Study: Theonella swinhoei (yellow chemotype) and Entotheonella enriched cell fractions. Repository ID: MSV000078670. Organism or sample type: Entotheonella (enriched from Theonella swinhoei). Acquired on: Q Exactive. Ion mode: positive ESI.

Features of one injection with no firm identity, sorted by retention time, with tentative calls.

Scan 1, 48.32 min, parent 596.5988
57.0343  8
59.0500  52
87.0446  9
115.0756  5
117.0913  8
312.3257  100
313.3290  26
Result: Small ions: 117.0913 C6H13O2+, 115.0756 C6H11O2+, 87.0446 C4H7O2+, 59.0500 C3H7O+, 57.0343 C3H5O+.

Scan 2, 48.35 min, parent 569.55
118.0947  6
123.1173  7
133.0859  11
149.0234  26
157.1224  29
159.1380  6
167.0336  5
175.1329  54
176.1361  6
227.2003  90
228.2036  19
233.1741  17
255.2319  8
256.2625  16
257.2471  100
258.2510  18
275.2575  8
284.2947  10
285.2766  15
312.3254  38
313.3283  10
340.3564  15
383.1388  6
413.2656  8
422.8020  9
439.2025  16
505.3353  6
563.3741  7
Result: Small ions: 123.1173 C9H15+.

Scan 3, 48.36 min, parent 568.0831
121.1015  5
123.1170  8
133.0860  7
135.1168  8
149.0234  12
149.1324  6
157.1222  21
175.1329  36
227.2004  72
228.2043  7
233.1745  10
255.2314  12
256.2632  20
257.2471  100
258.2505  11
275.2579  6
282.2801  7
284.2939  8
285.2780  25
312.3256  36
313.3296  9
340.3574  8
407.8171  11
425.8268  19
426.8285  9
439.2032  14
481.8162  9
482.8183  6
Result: Small ions: 123.1170 C9H15+, 121.1015 C9H13+.

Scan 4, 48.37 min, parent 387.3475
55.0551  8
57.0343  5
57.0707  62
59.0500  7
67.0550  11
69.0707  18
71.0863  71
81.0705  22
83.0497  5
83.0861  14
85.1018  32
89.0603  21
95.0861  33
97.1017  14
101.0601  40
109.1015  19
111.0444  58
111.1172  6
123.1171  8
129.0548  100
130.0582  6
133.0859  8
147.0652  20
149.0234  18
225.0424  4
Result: Small ions: 129.0548 C6H9O3+, 123.1171 C9H15+, 111.1172 C8H15+, 111.0444 C6H7O2+, 109.1015 C8H13+, 101.0601 C5H9O2+, 97.1017 C7H13+, 95.0861 C7H11+, 89.0603 C4H9O2+, 85.1018 C6H13+, 83.0861 C6H11+, 81.0705 C6H9+, 71.0863 C5H11+, 69.0707 C5H9+, 67.0550 C5H7+, 59.0500 C3H7O+.

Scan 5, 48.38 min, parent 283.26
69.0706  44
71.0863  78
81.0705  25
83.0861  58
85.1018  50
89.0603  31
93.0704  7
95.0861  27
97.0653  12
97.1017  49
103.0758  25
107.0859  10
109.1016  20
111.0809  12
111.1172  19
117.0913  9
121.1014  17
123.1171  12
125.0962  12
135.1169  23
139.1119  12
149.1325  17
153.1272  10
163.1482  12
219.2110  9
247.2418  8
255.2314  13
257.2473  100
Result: Small ions: 83.0861 C6H11+, 81.0705 C6H9+, 71.0863 C5H11+, 69.0706 C5H9+.

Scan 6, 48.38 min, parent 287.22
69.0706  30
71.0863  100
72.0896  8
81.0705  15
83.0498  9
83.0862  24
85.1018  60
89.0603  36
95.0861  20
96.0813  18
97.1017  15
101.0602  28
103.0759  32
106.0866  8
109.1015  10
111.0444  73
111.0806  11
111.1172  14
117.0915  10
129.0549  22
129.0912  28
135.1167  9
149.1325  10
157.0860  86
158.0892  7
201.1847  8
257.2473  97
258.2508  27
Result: Small ions: 129.0912 C7H13O2+, 129.0549 C6H9O3+, 111.0806 C7H11O+, 96.0813 C6H10N+, 85.1018 C6H13+, 83.0862 C6H11+, 83.0498 C5H7O+, 81.0705 C6H9+, 71.0863 C5H11+, 69.0706 C5H9+.

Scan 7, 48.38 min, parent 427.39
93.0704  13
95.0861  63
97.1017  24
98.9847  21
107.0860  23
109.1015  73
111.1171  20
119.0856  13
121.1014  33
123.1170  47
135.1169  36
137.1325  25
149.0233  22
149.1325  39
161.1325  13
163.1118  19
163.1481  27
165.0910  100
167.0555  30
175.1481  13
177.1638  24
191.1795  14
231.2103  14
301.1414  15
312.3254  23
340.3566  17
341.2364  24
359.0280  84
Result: Small ions: 137.1325 C10H17+, 135.1169 C10H15+, 123.1170 C9H15+, 121.1014 C9H13+, 119.0856 C9H11+, 111.1171 C8H15+, 109.1015 C8H13+, 107.0860 C8H11+, 97.1017 C7H13+, 95.0861 C7H11+, 93.0704 C7H9+.

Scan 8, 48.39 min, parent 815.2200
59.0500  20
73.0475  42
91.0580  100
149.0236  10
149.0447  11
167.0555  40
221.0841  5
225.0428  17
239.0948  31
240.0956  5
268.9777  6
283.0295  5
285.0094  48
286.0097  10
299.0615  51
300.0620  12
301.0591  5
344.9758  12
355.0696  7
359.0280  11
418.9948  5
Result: Reads as siloxane background ion. Estimated probability 0.95.

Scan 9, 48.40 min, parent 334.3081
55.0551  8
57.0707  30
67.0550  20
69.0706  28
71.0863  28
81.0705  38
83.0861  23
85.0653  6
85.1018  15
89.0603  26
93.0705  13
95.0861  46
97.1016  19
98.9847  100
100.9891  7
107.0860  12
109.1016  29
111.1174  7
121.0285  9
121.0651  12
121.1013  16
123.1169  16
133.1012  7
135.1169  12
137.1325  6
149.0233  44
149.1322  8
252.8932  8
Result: Small ions: 123.1169 C9H15+, 121.1013 C9H13+, 121.0651 C8H9O+, 111.1174 C8H15+, 109.1016 C8H13+, 107.0860 C8H11+, 97.1016 C7H13+, 95.0861 C7H11+, 93.0705 C7H9+, 89.0603 C4H9O2+, 85.1018 C6H13+, 85.0653 C5H9O+, 83.0861 C6H11+, 81.0705 C6H9+, 71.0863 C5H11+, 69.0706 C5H9+, 67.0550 C5H7+, 57.0707 C4H9+.

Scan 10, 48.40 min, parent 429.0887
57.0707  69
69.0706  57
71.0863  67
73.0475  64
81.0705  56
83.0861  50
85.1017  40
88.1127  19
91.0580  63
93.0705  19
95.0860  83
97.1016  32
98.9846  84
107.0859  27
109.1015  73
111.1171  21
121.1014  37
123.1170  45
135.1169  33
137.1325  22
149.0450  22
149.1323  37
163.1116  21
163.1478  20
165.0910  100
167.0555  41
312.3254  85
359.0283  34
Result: Small ions: 149.0450 C5H9O5+, 137.1325 C10H17+, 135.1169 C10H15+, 123.1170 C9H15+, 121.1014 C9H13+, 111.1171 C8H15+, 109.1015 C8H13+, 107.0859 C8H11+, 97.1016 C7H13+, 95.0860 C7H11+, 93.0705 C7H9+, 88.1127 C5H14N+, 85.1017 C6H13+, 83.0861 C6H11+, 81.0705 C6H9+, 71.0863 C5H11+, 69.0706 C5H9+, 57.0707 C4H9+.

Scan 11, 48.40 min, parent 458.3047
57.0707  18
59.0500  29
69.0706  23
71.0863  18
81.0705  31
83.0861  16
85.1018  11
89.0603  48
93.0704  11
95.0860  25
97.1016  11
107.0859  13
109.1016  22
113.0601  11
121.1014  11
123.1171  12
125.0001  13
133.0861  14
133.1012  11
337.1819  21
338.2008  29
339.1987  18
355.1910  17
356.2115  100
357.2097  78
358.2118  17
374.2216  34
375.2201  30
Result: Small ions: 123.1171 C9H15+, 121.1014 C9H13+, 113.0601 C6H9O2+, 109.1016 C8H13+, 107.0859 C8H11+, 97.1016 C7H13+, 95.0860 C7H11+, 93.0704 C7H9+, 89.0603 C4H9O2+, 85.1018 C6H13+, 83.0861 C6H11+, 81.0705 C6H9+, 71.0863 C5H11+, 69.0706 C5H9+, 59.0500 C3H7O+.

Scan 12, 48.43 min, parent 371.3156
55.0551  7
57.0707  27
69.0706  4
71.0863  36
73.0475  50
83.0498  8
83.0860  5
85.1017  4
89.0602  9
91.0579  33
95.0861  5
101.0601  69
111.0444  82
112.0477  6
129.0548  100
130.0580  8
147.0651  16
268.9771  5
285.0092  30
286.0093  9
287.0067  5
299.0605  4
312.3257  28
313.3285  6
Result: Small ions: 129.0548 C6H9O3+, 111.0444 C6H7O2+, 101.0601 C5H9O2+, 95.0861 C7H11+, 89.0602 C4H9O2+, 83.0498 C5H7O+, 71.0863 C5H11+, 57.0707 C4H9+, 55.0551 C4H7+. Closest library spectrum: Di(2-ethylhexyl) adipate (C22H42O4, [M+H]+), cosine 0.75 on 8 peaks; too weak to name it.

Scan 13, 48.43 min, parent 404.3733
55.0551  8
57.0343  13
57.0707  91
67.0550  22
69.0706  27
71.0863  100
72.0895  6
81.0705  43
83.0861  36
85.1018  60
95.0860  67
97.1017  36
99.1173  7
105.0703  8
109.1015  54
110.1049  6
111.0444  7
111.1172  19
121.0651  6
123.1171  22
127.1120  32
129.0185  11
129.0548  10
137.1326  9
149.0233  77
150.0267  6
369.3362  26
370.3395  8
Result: Small ions: 137.1326 C10H17+, 129.0548 C6H9O3+, 127.1120 C8H15O+, 123.1171 C9H15+, 121.0651 C8H9O+, 111.1172 C8H15+, 111.0444 C6H7O2+, 109.1015 C8H13+, 105.0703 C8H9+, 99.1173 C7H15+, 97.1017 C7H13+, 95.0860 C7H11+, 85.1018 C6H13+, 83.0861 C6H11+, 81.0705 C6H9+, 71.0863 C5H11+, 69.0706 C5H9+, 67.0550 C5H7+, 57.0707 C4H9+, 57.0343 C3H5O+.

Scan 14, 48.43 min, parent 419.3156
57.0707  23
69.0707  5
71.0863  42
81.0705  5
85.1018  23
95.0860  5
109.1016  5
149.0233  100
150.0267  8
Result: Small ions: 109.1016 C8H13+, 95.0860 C7H11+, 85.1018 C6H13+, 71.0863 C5H11+, 69.0707 C5H9+.

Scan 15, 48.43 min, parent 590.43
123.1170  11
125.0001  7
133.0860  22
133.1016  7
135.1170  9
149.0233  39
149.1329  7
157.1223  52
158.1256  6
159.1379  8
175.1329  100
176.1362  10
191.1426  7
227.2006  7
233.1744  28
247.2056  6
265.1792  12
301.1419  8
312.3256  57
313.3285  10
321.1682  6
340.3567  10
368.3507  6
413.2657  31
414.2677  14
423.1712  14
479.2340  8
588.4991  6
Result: Small ions: 149.1329 C11H17+, 135.1170 C10H15+, 123.1170 C9H15+.
